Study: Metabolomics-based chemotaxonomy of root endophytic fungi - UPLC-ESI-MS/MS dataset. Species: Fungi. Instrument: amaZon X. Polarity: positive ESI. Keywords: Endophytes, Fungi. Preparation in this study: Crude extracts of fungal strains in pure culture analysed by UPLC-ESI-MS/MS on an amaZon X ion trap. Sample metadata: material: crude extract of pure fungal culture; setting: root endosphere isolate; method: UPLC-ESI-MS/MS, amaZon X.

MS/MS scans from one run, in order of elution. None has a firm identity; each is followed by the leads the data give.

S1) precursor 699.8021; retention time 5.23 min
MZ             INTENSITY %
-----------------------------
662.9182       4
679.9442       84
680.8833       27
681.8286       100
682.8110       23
Likely inorganic or metal-containing ion.

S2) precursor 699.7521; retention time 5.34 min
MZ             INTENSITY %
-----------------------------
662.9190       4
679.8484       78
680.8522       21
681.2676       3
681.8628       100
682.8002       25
Likely inorganic or metal-containing ion.

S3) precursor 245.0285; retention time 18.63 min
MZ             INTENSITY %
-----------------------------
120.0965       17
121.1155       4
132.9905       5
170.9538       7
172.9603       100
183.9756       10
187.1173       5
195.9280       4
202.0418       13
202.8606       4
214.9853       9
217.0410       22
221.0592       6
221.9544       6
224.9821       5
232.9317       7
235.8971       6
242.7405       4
Likely inorganic or metal-containing ion.
